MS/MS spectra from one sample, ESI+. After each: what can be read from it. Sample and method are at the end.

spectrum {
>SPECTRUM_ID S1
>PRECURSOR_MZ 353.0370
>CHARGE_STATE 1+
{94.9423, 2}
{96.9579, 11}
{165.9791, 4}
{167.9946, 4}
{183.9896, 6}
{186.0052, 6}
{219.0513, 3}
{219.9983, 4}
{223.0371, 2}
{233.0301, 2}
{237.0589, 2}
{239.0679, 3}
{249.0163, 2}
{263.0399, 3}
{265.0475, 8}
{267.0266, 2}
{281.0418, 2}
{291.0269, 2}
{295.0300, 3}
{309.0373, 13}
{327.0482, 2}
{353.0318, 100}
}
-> Likely metal adduct ion. tR 0.3 min.

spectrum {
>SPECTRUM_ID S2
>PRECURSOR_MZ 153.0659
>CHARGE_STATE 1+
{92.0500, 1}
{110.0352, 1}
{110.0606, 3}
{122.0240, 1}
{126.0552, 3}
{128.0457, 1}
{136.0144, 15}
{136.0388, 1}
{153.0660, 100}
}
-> Composition C7H9N2O2+; not identified further. tR 0.4 min.

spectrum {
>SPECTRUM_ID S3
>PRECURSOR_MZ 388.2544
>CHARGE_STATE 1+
{87.0449, 5} <C4H7O2+>
{89.0603, 100} <C4H9O2+ (piece *CCOCCO)>
{133.0861, 60} <C6H13O3+ (piece *CCOCCOCCO)>
{177.1124, 15} <C8H17O4+ (piece *CCOCCOCCOCCO)>
{371.2285, 18} <C16H35O9+>
}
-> Likely Octaethylene glycol, OCCOCCOCCOCCOCCOCCOCCOCCO (C16H34O9, [M+NH4]+). Likely class: Organooxygen compounds. tR 2.5 min.
Possible structures for C16H34O9 [M+NH4]+ (probability): Octaethylene glycol, OCCOCCOCCOCCOCCOCCOCCOCCO, p=0.90 | other, p=0.10

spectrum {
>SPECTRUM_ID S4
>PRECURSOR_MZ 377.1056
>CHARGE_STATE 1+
{105.0704, 7} <C8H9+>
{107.0494, 6} <C7H7O+>
{121.0652, 9} <C8H9O+>
{133.0650, 100} <C9H9O+>
{147.0806, 93} <C10H11O+>
{149.0599, 45} <C9H9O2+>
{159.0803, 4} <C11H11O+>
{213.0222, 4} <C9H9O4S+>
}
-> Ion formula probably C19H21O6S+. tR 3.2 min.

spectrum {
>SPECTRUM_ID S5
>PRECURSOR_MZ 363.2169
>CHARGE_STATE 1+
{97.0651, 26} <C6H9O+>
{107.0495, 61} <C7H7O+>
{109.0651, 11} <C7H9O+>
{121.0650, 99} <C8H9O+>
{123.0809, 17} <C8H11O+>
{135.0805, 13} <C9H11O+>
{143.0860, 10} <C11H11+>
{145.1012, 13} <C11H13+>
{147.1170, 13} <C11H15+>
{157.1009, 11} <C12H13+>
{169.1013, 11} <C13H13+>
{175.1117, 12} <C12H15O+>
{195.1171, 11} <C15H15+>
{209.1326, 13}
{241.1593, 13} <C17H21O+>
{267.1746, 31} <C19H23O+>
{269.1902, 12} <C19H25O+>
{297.1840, 14}
{309.1831, 32}
{327.1958, 30} <C21H27O3+>
{345.2068, 17} <C21H29O4+>
{363.2169, 100} <C21H31O5+ precursor>
}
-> Likely Hydrocortisone, CC12CCC(=O)C=C1CCC1C2C(O)CC2(C)C1CCC2(O)C(=O)CO (C21H30O5, [M+H]+). Likely class: Steroids and steroid derivatives. tR 3.9 min.
Possible structures for C21H30O5 [M+H]+ (probability): Hydrocortisone, CC12CCC(=O)C=C1CCC1C2C(O)CC2(C)C1CCC2(O)C(=O)CO, p=0.73 | CC12CCC(=O)C=C1CCC1(O)C2CCC2(C)C1CCC2(O)C(=O)CO, p=0.04 | other, p=0.23

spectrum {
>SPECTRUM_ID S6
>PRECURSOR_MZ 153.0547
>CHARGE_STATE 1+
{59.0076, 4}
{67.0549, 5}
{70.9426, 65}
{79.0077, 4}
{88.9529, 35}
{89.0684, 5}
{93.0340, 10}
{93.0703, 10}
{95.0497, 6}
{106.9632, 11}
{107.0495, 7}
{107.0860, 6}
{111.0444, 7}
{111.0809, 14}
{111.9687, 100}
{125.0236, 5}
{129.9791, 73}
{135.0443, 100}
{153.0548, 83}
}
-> Likely formula C8H8O3 ([M+H]+, ion C8H9O3+). Some main peaks are unassigned, so the spectrum may be mixed. tR 4.5 min.

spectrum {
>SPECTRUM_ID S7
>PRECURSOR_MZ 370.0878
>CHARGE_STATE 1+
{94.0657, 4} <C6H8N+>
{122.0602, 6} <C7H8NO+>
{138.0552, 7} <C7H8NO2+>
{139.0630, 12} <C7H9NO2+•>
{140.0707, 11} <C7H10NO2+>
{152.0264, 6} <C8H7ClN+>
{155.0259, 100} <C8H8ClO+>
{183.0210, 40} <C9H8ClO2+>
{184.0527, 32} <C9H11ClNO+>
{212.0474, 41} <C10H11ClNO2+>
{264.0786, 4} <C14H15ClNO2+>
{310.0672, 10} <C15H17ClNO2S+>
{322.0841, 22} <C16H17ClNO4+>
{323.0930, 5}
{324.1002, 7} <C16H19ClNO4+>
{370.0878, 79} <C17H21ClNO4S+ precursor>
}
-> Likely formula C17H20ClNO4S ([M+H]+, ion C17H21ClNO4S+). Likely class: Carboxylic acids and derivatives. tR 4.7 min.
Possible structures for C17H20ClNO4S [M+H]+ (probability): COC(=O)C(c1ccccc1Cl)N1CCC(SC)C(=CC(=O)O)C1 (in silico), p=0.17 | other, p=0.83

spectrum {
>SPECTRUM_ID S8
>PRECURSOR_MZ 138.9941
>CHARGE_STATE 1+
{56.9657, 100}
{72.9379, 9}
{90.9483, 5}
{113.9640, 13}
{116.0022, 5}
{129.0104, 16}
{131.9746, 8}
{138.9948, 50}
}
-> Composition C7H4ClO+; not identified further. May be an in-source fragment. Some main peaks are unassigned, so the spectrum may be mixed. tR 5.6 min.

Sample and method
Species: Homo sapiens
Instrument: Q Exactive
Extract: methanol-water (4:1)
Material: blood plasma
Clinical group: healthy
Method: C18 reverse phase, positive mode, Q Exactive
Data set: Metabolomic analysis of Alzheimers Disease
